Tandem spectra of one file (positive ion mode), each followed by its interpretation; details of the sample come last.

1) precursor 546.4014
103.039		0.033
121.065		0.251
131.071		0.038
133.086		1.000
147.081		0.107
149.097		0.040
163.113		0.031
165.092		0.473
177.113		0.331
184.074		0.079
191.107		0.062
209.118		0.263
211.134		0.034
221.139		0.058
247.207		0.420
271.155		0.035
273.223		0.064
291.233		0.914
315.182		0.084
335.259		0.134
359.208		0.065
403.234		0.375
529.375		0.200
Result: [M+NH4]+ of C29H52O8; a weak lead is CCCCCCCCCc1ccc(OCCOCCOCCOCCOCCOCCOCCO)cc1 or something close to it. Elutes at 394 s.
Peak assignments: 529.375 = C29H53O8+ (loss of NH3); 403.234 = C20H35O8+; 359.208 = C18H31O7+; 315.182 = C16H27O6+; 291.233 = C19H31O2+; 273.223 = C19H29O+; 247.207 = C17H27O+; 209.118 = C12H17O3+; 191.107 = C12H15O2+; 165.092 = C10H13O2+; 147.081 = C10H11O+; 121.065 = C8H9O+
Structure candidates for C29H52O8 [M+NH4]+, most likely first: CCCCCCCCCc1ccc(OCCOCCOCCOCCOCCOCCOCCO)cc1 21%; CCCCCCC(C)(C)c1ccc(OCCOCCOCCOCCOCCOCCOCCO)cc1 17%; not listed 62%

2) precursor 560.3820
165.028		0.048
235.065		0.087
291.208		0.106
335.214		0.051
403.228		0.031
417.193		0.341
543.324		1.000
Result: Tentative composition C29H54NO9+. This scan alone may not settle the call. Much of the strong signal is not assigned to this ion. Elutes at 425 s.

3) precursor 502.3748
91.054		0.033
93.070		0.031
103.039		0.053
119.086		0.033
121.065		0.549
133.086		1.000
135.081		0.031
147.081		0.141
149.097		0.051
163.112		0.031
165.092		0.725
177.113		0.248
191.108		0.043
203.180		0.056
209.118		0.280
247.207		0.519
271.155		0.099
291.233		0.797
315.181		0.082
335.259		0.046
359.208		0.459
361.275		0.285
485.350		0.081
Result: [M+NH4]+ of C27H48O7; a weak lead is CCCCCCCCCc1ccc(OCCOCCOCCOCCOCCOCCO)cc1 or something close to it. Likely class: Benzene and substituted derivatives. Elutes at 405 s.
Peak assignments: 485.350 = C27H49O7+ (loss of NH3); 359.208 = C18H31O7+; 315.181 = C16H27O6+; 271.155 = C14H23O5+; 247.207 = C17H27O+; 209.118 = C12H17O3+; 203.180 = C15H23+; 191.108 = C12H15O2+; 165.092 = C10H13O2+; 149.097 = C10H13O+; 147.081 = C10H11O+; 121.065 = C8H9O+; 103.039 = C4H7O3+
Structure candidates for C27H48O7 [M+NH4]+, most likely first: CCCCCCCCCc1ccc(OCCOCCOCCOCCOCCOCCO)cc1 37%; CCCCCCC(C)(C)c1ccc(OCCOCCOCCOCCOCCOCCO)cc1 29%; CCC(C)CCC(CC)c1ccc(OCCOCCOCCOCCOCCOCCO)cc1 4%; not listed 30%

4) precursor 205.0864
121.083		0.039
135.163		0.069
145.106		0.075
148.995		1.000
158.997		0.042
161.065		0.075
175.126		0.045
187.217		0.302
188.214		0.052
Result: Tentative composition C12H13O3+. This scan alone may not settle the call. Much of the strong signal is not assigned to this ion. Elutes at 407 s.

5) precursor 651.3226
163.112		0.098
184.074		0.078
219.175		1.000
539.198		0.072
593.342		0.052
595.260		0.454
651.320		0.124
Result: Mass differences fit C4H8 to 595.260. Candidate ion formulas, none certain: C30H51O15+ (89% of fragment height). The first would be C30H50O15 as [M+H]+. If C30H51O15+: main product ions: 595.260 C26H43O15+, 539.198 C22H35O15+, 219.175 C15H23O+, 163.112 C11H15O+. Elutes at 432 s.

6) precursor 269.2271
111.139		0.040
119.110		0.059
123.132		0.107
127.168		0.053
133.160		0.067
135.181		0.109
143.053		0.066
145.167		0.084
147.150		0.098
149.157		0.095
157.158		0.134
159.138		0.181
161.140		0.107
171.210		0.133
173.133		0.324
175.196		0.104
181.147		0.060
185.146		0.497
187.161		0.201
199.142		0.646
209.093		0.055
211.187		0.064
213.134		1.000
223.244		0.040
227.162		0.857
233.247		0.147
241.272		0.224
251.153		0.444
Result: Low-mass fragments fit 173.133 C13H17+. Elutes at 409 s.

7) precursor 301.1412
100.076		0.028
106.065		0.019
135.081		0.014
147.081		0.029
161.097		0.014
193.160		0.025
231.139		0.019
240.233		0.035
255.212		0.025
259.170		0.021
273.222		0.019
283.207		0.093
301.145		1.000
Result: Composition C16H22NaO4+; not identified further. Another ion of the same compound would help confirm this. Elutes at 422 s.

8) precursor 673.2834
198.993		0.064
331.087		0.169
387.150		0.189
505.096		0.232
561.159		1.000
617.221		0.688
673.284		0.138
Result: Mass differences fit C4H8 to 617.221. Candidate ion formulas, none certain: C33H46NaO13+ (94% of fragment height). Elutes at 413 s.

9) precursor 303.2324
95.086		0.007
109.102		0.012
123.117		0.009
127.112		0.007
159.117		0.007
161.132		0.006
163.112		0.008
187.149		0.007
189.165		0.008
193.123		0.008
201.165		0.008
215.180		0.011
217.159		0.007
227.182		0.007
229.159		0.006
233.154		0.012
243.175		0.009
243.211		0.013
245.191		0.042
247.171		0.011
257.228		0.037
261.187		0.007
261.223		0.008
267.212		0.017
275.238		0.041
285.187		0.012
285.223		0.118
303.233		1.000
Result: Composition C20H31O2+; not identified further. This scan alone may not settle the call. Elutes at 423 s.
Peak assignments: 303.233 = C20H31O2+ (precursor); 285.223 = C20H29O+ (loss of H2O); 275.238 = C19H31O+ (loss of CO); 267.212 = C20H27+ (loss of 2 H2O); 261.223 = C18H29O+ (loss of C2H2O); 261.187 = C17H25O2+ (loss of C3H6); 257.228 = C19H29+ (loss of CH2O2); 245.191 = C17H25O+ (loss of C3H6O); 243.211 = C18H27+ (loss of C2H4O2); 243.175 = C17H23O+ (loss of C3H8O); 233.154 = C15H21O2+ (loss of C5H10); 229.159 = C16H21O+ (loss of C4H10O); 217.159 = C15H21O+ (loss of C5H10O); 215.180 = C16H23+ (loss of C4H8O2); 193.123 = C12H17O2+; 189.165 = C14H21+; 187.149 = C14H19+; 163.112 = C11H15O+; 161.132 = C12H17+; 159.117 = C12H15+; 127.112 = C8H15O+; 123.117 = C9H15+; 109.102 = C8H13+; 95.086 = C7H11+

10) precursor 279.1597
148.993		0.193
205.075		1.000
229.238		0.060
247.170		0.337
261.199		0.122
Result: Composition C16H23O4+; not identified further. This scan alone may not settle the call. Much of the strong signal is not assigned to this ion. Elutes at 405 s.

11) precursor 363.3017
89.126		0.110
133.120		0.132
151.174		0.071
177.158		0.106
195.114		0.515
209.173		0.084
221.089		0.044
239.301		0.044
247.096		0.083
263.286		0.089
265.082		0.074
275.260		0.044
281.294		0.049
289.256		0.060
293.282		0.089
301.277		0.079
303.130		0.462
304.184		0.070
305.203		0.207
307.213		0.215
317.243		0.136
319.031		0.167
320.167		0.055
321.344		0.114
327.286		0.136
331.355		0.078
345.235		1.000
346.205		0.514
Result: Tentative composition C22H39N2O2+. This scan alone may not settle the call. Much of the strong signal is not assigned to this ion. Elutes at 410 s.

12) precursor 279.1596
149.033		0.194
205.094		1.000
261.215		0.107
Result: Ion C16H23O4+, likely [M+H]+ of C16H22O4; structure open. Much of the strong signal is not assigned to this ion. Elutes at 435 s.

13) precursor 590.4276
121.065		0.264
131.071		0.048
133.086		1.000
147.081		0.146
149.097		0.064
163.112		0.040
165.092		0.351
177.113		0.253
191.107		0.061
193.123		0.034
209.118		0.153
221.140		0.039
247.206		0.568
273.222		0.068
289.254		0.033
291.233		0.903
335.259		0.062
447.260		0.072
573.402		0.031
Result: [M+NH4]+ of C31H56O9; a weak lead is CCCCCCCCCc1ccc(OCCOCCOCCOCCOCCOCCOCCOCCO)cc1 or something close to it. Elutes at 389 s.
Peak assignments: 447.260 = C22H39O9+; 291.233 = C19H31O2+; 273.222 = C19H29O+; 247.206 = C17H27O+; 209.118 = C12H17O3+; 191.107 = C12H15O2+; 165.092 = C10H13O2+; 149.097 = C10H13O+; 147.081 = C10H11O+; 131.071 = C6H11O3+; 121.065 = C8H9O+
Structure candidates for C31H56O9 [M+NH4]+, most likely first: CCCCCCCCCc1ccc(OCCOCCOCCOCCOCCOCCOCCOCCO)cc1 32%; CCCCCCC(C)(C)c1ccc(OCCOCCOCCOCCOCCOCCOCCOCCO)cc1 6%; CCC(C)CCC(CC)c1ccc(OCCOCCOCCOCCOCCOCCOCCOCCO)cc1 4%; CCCCC(CCCC)c1ccc(OCCOCCOCCOCCOCCOCCOCCOCCO)cc1 4%; CCCCCC(C)(CC)c1ccc(OCCOCCOCCOCCOCCOCCOCCOCCO)cc1 3%; not listed 51%

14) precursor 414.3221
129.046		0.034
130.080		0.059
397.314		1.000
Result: Tentative composition C23H44NO5+. This scan alone may not settle the call. Much of the strong signal is not assigned to this ion. Elutes at 418 s.

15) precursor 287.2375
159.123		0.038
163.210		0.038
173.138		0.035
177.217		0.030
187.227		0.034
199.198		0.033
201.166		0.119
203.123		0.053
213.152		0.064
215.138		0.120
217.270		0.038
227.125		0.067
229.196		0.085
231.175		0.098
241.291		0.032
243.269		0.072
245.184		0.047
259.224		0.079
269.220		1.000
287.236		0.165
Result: Tentative composition C20H31O+. This scan alone may not settle the call. Much of the strong signal is not assigned to this ion. Elutes at 414 s.

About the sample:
Instrument: LTQ Velos ETD
Preparation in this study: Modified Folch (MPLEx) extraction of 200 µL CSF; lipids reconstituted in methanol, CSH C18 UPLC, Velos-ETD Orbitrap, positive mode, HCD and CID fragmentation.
Run type: pooled QC
Method: lipidomics LC-MS/MS positive mode
Project: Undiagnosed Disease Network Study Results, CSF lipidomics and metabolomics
